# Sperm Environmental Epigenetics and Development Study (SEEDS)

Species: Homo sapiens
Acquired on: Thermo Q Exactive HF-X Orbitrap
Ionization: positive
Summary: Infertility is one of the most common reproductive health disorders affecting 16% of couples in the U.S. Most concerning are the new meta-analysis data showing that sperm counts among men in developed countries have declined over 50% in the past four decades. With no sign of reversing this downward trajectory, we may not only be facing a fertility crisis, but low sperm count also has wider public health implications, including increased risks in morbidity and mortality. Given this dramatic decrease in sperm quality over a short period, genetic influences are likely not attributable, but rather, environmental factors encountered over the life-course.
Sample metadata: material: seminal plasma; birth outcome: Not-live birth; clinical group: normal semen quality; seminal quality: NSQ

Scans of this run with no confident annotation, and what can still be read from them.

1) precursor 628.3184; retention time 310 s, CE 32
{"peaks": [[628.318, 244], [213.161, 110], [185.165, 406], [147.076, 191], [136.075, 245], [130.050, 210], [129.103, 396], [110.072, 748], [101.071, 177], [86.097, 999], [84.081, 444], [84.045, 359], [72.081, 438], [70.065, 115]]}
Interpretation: Low-mass fragments fit 147.076 C5H11N2O3+, 130.050 C5H8NO3+, 129.103 C6H13N2O+, 110.072 C5H8N3+, 101.071 C4H9N2O+, 86.097 C5H12N+, 84.081 C5H10N+, 84.045 C4H6NO+, 72.081 C4H10N+, 70.065 C4H8N+. Often a marker: 110.072 (histidine immonium), 86.097 (leucine or isoleucine immonium), 84.081 (lysine or pipecolate immonium); isomers are possible. The spectrum may be mixed.

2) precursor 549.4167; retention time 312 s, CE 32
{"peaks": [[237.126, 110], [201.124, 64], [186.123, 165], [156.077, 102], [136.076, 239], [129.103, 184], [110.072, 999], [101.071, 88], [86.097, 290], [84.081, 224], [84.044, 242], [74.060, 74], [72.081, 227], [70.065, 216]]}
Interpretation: Low-mass fragments fit 156.077 C6H10N3O2+, 136.076 C8H10NO+, 129.103 C6H13N2O+, 110.072 C5H8N3+, 101.071 C4H9N2O+, 86.097 C5H12N+, 84.081 C5H10N+, 84.044 C4H6NO+, 74.060 C3H8NO+, 72.081 C4H10N+, 70.065 C4H8N+. Often a marker: 136.076 (tyrosine immonium), 110.072 (histidine immonium), 86.097 (leucine or isoleucine immonium); isomers are possible. The spectrum may be mixed.

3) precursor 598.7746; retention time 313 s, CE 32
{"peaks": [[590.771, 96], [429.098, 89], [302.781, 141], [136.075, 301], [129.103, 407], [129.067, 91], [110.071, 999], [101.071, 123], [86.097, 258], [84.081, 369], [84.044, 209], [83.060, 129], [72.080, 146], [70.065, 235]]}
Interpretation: Low-mass fragments fit 129.103 C6H13N2O+, 110.071 C5H8N3+, 101.071 C4H9N2O+, 86.097 C5H12N+, 84.081 C5H10N+, 84.044 C4H6NO+, 83.060 C4H7N2+, 72.080 C4H10N+, 70.065 C4H8N+. Often a marker: 110.071 (histidine immonium), 86.097 (leucine or isoleucine immonium), 84.081 (lysine or pipecolate immonium); isomers are possible. The spectrum may be mixed.

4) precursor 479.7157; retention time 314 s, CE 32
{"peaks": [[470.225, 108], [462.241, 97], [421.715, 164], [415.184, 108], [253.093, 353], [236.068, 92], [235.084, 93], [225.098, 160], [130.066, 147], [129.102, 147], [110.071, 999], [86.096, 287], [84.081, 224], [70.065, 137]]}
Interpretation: Low-mass fragments fit 110.071 C5H8N3+, 86.096 C5H12N+, 84.081 C5H10N+, 70.065 C4H8N+. Often a marker: 110.071 (histidine immonium), 86.096 (leucine or isoleucine immonium), 84.081 (lysine or pipecolate immonium); isomers are possible. The spectrum may be mixed.

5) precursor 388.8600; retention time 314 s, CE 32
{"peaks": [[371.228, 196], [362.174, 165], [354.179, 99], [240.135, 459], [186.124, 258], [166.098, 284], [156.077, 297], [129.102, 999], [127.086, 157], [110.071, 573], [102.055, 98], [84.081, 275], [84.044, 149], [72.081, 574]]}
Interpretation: Low-mass fragments fit 166.098 C8H12N3O+, 156.077 C6H10N3O2+, 129.102 C6H13N2O+, 127.086 C6H11N2O+, 110.071 C5H8N3+, 102.055 C4H8NO2+, 84.081 C5H10N+, 84.044 C4H6NO+, 72.081 C4H10N+. Often a marker: 110.071 (histidine immonium), 84.081 (lysine or pipecolate immonium); isomers are possible. The spectrum may be mixed.

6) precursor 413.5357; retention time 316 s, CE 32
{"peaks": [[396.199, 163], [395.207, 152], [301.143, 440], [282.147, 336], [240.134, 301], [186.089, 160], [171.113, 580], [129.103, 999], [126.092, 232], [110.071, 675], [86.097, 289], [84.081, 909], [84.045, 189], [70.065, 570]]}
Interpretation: Low-mass fragments fit 171.113 C8H15N2O2+, 129.103 C6H13N2O+, 126.092 C7H12NO+, 110.071 C5H8N3+, 86.097 C5H12N+, 84.081 C5H10N+, 84.045 C4H6NO+, 70.065 C4H8N+. Often a marker: 110.071 (histidine immonium), 86.097 (leucine or isoleucine immonium), 84.081 (lysine or pipecolate immonium); isomers are possible.

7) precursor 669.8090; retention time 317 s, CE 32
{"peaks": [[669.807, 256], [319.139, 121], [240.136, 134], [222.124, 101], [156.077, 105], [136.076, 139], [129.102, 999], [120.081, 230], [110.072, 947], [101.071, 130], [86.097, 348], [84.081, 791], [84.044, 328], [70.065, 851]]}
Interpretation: Low-mass fragments fit 156.077 C6H10N3O2+, 136.076 C8H10NO+, 129.102 C6H13N2O+, 120.081 C8H10N+, 110.072 C5H8N3+, 101.071 C4H9N2O+, 86.097 C5H12N+, 84.081 C5H10N+, 84.044 C4H6NO+, 70.065 C4H8N+. Often a marker: 120.081 (phenylalanine immonium), 110.072 (histidine immonium), 86.097 (leucine or isoleucine immonium); isomers are possible. The spectrum may be mixed.

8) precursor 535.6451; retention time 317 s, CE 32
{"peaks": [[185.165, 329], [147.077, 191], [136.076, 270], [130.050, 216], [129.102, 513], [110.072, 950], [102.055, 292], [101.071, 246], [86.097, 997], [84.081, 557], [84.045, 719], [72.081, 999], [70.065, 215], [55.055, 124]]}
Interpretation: Low-mass fragments fit 147.077 C5H11N2O3+, 136.076 C8H10NO+, 130.050 C5H8NO3+, 129.102 C6H13N2O+, 110.072 C5H8N3+, 102.055 C4H8NO2+, 101.071 C4H9N2O+, 86.097 C5H12N+, 84.081 C5H10N+, 84.045 C4H6NO+, 72.081 C4H10N+, 70.065 C4H8N+, 55.055 C4H7+. Often a marker: 136.076 (tyrosine immonium), 110.072 (histidine immonium), 86.097 (leucine or isoleucine immonium); isomers are possible. The spectrum may be mixed.

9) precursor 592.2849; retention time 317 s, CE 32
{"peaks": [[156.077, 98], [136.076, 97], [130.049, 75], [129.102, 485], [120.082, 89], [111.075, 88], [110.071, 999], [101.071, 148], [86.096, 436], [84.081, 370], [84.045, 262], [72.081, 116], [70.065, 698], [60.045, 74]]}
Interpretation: Low-mass fragments fit 156.077 C6H10N3O2+, 136.076 C8H10NO+, 129.102 C6H13N2O+, 110.071 C5H8N3+, 101.071 C4H9N2O+, 86.096 C5H12N+, 84.081 C5H10N+, 84.045 C4H6NO+, 72.081 C4H10N+, 70.065 C4H8N+, 60.045 C2H6NO+. Often a marker: 110.071 (histidine immonium), 86.096 (leucine or isoleucine immonium), 84.081 (lysine or pipecolate immonium); isomers are possible. The spectrum may be mixed.

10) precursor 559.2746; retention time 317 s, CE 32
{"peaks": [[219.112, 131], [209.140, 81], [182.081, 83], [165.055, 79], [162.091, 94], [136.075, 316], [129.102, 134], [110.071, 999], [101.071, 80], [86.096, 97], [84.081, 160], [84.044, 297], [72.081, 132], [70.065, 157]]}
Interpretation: Low-mass fragments fit 136.075 C8H10NO+, 129.102 C6H13N2O+, 110.071 C5H8N3+, 101.071 C4H9N2O+, 86.096 C5H12N+, 84.081 C5H10N+, 84.044 C4H6NO+, 72.081 C4H10N+, 70.065 C4H8N+. Often a marker: 136.075 (tyrosine immonium), 110.071 (histidine immonium), 84.081 (lysine or pipecolate immonium); isomers are possible. The spectrum may be mixed.

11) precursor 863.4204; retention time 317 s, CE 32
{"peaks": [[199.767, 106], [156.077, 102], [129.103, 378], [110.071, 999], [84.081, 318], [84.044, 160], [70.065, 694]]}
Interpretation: Low-mass fragments fit 156.077 C6H10N3O2+, 129.103 C6H13N2O+, 110.071 C5H8N3+, 84.081 C5H10N+, 84.044 C4H6NO+, 70.065 C4H8N+. Often a marker: 110.071 (histidine immonium), 84.081 (lysine or pipecolate immonium), 84.044 (glutamate or glutamine fragment); isomers are possible. The spectrum may be mixed.

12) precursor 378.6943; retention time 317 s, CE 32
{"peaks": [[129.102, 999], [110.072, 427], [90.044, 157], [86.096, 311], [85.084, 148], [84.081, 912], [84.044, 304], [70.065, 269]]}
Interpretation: Low-mass fragments fit 129.102 C6H13N2O+, 110.072 C5H8N3+, 86.096 C5H12N+, 84.081 C5H10N+, 84.044 C4H6NO+, 70.065 C4H8N+. Often a marker: 110.072 (histidine immonium), 86.096 (leucine or isoleucine immonium), 84.081 (lysine or pipecolate immonium); isomers are possible.

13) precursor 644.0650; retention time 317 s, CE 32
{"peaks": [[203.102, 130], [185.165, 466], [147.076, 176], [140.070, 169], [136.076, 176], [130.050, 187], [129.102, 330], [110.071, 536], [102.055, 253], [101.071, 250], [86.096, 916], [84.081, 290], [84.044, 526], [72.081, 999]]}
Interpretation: Low-mass fragments fit 147.076 C5H11N2O3+, 140.070 C7H10NO2+, 136.076 C8H10NO+, 130.050 C5H8NO3+, 129.102 C6H13N2O+, 110.071 C5H8N3+, 102.055 C4H8NO2+, 101.071 C4H9N2O+, 86.096 C5H12N+, 84.081 C5H10N+, 84.044 C4H6NO+, 72.081 C4H10N+. Often a marker: 136.076 (tyrosine immonium), 110.071 (histidine immonium), 86.096 (leucine or isoleucine immonium); isomers are possible. The spectrum may be mixed.

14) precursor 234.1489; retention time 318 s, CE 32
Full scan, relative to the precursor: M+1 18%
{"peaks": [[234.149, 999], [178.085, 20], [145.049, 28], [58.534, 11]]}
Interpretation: Best ion formula, uncertain: C14H20NO2+. A better scan would help confirm this.

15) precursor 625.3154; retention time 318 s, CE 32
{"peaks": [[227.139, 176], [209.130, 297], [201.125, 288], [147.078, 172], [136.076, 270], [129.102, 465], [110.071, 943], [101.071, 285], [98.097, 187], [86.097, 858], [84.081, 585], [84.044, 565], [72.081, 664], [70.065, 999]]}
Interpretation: Low-mass fragments fit 136.076 C8H10NO+, 129.102 C6H13N2O+, 110.071 C5H8N3+, 101.071 C4H9N2O+, 98.097 C6H12N+, 86.097 C5H12N+, 84.081 C5H10N+, 84.044 C4H6NO+, 72.081 C4H10N+, 70.065 C4H8N+. Often a marker: 136.076 (tyrosine immonium), 110.071 (histidine immonium), 86.097 (leucine or isoleucine immonium); isomers are possible.

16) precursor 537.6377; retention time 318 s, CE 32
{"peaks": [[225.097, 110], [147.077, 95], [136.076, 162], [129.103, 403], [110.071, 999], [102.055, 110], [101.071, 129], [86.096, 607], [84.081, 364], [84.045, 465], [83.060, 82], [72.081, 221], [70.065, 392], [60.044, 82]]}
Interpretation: Low-mass fragments fit 147.077 C5H11N2O3+, 136.076 C8H10NO+, 129.103 C6H13N2O+, 110.071 C5H8N3+, 102.055 C4H8NO2+, 101.071 C4H9N2O+, 86.096 C5H12N+, 84.081 C5H10N+, 84.045 C4H6NO+, 83.060 C4H7N2+, 72.081 C4H10N+, 70.065 C4H8N+, 60.044 C2H6NO+. Often a marker: 136.076 (tyrosine immonium), 110.071 (histidine immonium), 86.096 (leucine or isoleucine immonium); isomers are possible. The spectrum may be mixed.

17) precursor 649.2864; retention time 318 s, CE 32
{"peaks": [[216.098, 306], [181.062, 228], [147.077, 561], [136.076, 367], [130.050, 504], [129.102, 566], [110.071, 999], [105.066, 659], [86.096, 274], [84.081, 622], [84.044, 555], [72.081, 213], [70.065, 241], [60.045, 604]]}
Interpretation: Low-mass fragments fit 147.077 C5H11N2O3+, 136.076 C8H10NO+, 130.050 C5H8NO3+, 129.102 C6H13N2O+, 110.071 C5H8N3+, 105.066 C3H9N2O2+, 86.096 C5H12N+, 84.081 C5H10N+, 84.044 C4H6NO+, 72.081 C4H10N+, 70.065 C4H8N+, 60.045 C2H6NO+. Often a marker: 136.076 (tyrosine immonium), 110.071 (histidine immonium), 86.096 (leucine or isoleucine immonium); isomers are possible. The spectrum may be mixed.

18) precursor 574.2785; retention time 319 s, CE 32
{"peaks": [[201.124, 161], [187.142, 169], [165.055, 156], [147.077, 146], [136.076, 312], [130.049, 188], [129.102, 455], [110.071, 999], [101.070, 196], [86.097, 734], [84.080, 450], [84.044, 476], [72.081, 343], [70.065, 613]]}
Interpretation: Low-mass fragments fit 136.076 C8H10NO+, 129.102 C6H13N2O+, 110.071 C5H8N3+, 86.097 C5H12N+, 84.080 C5H10N+, 84.044 C4H6NO+, 72.081 C4H10N+, 70.065 C4H8N+. Often a marker: 136.076 (tyrosine immonium), 110.071 (histidine immonium), 86.097 (leucine or isoleucine immonium); isomers are possible. The spectrum may be mixed.

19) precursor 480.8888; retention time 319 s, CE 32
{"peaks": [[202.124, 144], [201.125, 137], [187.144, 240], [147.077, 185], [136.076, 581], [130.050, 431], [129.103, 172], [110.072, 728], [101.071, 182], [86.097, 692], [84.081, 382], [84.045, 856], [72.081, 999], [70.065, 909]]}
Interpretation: Low-mass fragments fit 147.077 C5H11N2O3+, 136.076 C8H10NO+, 130.050 C5H8NO3+, 110.072 C5H8N3+, 101.071 C4H9N2O+, 86.097 C5H12N+, 84.081 C5H10N+, 84.045 C4H6NO+, 72.081 C4H10N+, 70.065 C4H8N+. Often a marker: 136.076 (tyrosine immonium), 110.072 (histidine immonium), 86.097 (leucine or isoleucine immonium); isomers are possible. The spectrum may be mixed.

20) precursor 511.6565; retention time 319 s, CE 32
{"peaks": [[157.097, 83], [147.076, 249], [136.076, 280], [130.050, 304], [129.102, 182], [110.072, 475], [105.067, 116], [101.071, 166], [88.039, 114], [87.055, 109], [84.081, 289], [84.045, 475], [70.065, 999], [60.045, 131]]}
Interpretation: Low-mass fragments fit 157.097 C7H13N2O2+, 147.076 C5H11N2O3+, 136.076 C8H10NO+, 130.050 C5H8NO3+, 129.102 C6H13N2O+, 110.072 C5H8N3+, 101.071 C4H9N2O+, 88.039 C3H6NO2+, 87.055 C3H7N2O+, 84.081 C5H10N+, 84.045 C4H6NO+, 70.065 C4H8N+, 60.045 C2H6NO+. Often a marker: 136.076 (tyrosine immonium), 110.072 (histidine immonium), 84.081 (lysine or pipecolate immonium); isomers are possible. The spectrum may be mixed.

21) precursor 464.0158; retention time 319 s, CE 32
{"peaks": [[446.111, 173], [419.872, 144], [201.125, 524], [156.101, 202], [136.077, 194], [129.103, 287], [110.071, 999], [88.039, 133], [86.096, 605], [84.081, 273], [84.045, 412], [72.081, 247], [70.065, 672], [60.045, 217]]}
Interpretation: Low-mass fragments fit 129.103 C6H13N2O+, 110.071 C5H8N3+, 88.039 C3H6NO2+, 86.096 C5H12N+, 84.045 C4H6NO+, 72.081 C4H10N+, 70.065 C4H8N+, 60.045 C2H6NO+. Often a marker: 110.071 (histidine immonium), 86.096 (leucine or isoleucine immonium), 84.045 (glutamate or glutamine fragment); isomers are possible. The spectrum may be mixed.

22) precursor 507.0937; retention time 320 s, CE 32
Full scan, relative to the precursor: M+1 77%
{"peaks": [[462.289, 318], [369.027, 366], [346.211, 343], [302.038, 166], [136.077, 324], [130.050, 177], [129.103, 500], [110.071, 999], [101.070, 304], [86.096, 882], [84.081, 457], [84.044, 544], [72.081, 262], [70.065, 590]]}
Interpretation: Low-mass fragments fit 130.050 C5H8NO3+, 129.103 C6H13N2O+, 110.071 C5H8N3+, 101.070 C4H9N2O+, 86.096 C5H12N+, 84.081 C5H10N+, 84.044 C4H6NO+, 72.081 C4H10N+, 70.065 C4H8N+. Often a marker: 110.071 (histidine immonium), 86.096 (leucine or isoleucine immonium), 84.081 (lysine or pipecolate immonium); isomers are possible.

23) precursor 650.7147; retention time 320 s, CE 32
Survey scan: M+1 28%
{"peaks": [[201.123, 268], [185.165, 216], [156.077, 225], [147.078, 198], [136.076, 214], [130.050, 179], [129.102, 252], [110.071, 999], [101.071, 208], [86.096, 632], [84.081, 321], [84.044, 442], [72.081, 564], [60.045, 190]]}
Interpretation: Low-mass fragments fit 156.077 C6H10N3O2+, 136.076 C8H10NO+, 130.050 C5H8NO3+, 129.102 C6H13N2O+, 110.071 C5H8N3+, 101.071 C4H9N2O+, 86.096 C5H12N+, 84.081 C5H10N+, 84.044 C4H6NO+, 72.081 C4H10N+, 60.045 C2H6NO+. Often a marker: 136.076 (tyrosine immonium), 110.071 (histidine immonium), 86.096 (leucine or isoleucine immonium); isomers are possible.

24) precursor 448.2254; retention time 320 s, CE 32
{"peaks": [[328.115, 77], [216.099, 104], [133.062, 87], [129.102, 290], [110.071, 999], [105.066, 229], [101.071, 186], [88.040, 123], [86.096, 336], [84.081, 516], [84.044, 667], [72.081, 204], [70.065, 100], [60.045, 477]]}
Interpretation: Low-mass fragments fit 129.102 C6H13N2O+, 110.071 C5H8N3+, 105.066 C3H9N2O2+, 101.071 C4H9N2O+, 88.040 C3H6NO2+, 86.096 C5H12N+, 84.081 C5H10N+, 84.044 C4H6NO+, 72.081 C4H10N+, 70.065 C4H8N+, 60.045 C2H6NO+. Often a marker: 110.071 (histidine immonium), 86.096 (leucine or isoleucine immonium), 84.081 (lysine or pipecolate immonium); isomers are possible. The spectrum may be mixed.

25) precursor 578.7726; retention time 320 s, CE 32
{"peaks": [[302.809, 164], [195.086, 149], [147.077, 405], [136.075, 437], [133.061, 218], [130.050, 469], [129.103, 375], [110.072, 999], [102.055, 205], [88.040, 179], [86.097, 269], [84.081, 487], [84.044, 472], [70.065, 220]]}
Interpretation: Low-mass fragments fit 147.077 C5H11N2O3+, 130.050 C5H8NO3+, 110.072 C5H8N3+, 102.055 C4H8NO2+, 88.040 C3H6NO2+, 86.097 C5H12N+, 84.081 C5H10N+, 84.044 C4H6NO+, 70.065 C4H8N+. Often a marker: 110.072 (histidine immonium), 86.097 (leucine or isoleucine immonium), 84.081 (lysine or pipecolate immonium); isomers are possible. The spectrum may be mixed.

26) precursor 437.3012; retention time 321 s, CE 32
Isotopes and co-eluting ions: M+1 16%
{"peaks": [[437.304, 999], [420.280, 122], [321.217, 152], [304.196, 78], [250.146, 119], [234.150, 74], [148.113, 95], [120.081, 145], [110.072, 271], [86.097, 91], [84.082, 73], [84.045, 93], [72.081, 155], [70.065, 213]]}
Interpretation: Low-mass fragments fit 148.113 C10H14N+, 120.081 C8H10N+, 86.097 C5H12N+, 84.045 C4H6NO+, 72.081 C4H10N+, 70.065 C4H8N+. Often a marker: 120.081 (phenylalanine immonium), 86.097 (leucine or isoleucine immonium), 84.045 (glutamate or glutamine fragment); isomers are possible.

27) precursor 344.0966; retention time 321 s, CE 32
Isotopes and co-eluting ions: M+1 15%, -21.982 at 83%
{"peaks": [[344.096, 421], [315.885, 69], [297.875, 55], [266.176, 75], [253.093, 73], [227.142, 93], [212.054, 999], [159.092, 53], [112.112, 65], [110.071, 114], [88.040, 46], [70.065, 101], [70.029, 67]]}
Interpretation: Mass differences fit C5H8O4 to 212.054. Low-mass fragments fit 112.112 C7H14N+, 110.071 C5H8N3+, 70.065 C4H8N+, 70.029 C3H4NO+.

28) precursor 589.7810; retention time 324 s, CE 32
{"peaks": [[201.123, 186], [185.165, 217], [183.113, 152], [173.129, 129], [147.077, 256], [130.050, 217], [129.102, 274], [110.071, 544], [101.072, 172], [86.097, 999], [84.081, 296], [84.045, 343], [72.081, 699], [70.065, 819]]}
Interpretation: Likely multiply charged ion. This ion alone may not settle the call. Confidence 0.90. The spectrum may be mixed.

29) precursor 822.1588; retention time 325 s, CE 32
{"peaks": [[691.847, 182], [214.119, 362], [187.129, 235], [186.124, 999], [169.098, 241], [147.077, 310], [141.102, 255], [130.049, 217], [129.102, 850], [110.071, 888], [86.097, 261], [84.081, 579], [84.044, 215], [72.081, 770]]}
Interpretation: Low-mass fragments fit 169.098 C8H13N2O2+, 147.077 C5H11N2O3+, 141.102 C7H13N2O+, 129.102 C6H13N2O+, 110.071 C5H8N3+, 86.097 C5H12N+, 84.081 C5H10N+, 84.044 C4H6NO+, 72.081 C4H10N+. Often a marker: 110.071 (histidine immonium), 86.097 (leucine or isoleucine immonium), 84.081 (lysine or pipecolate immonium); isomers are possible. The spectrum may be mixed.
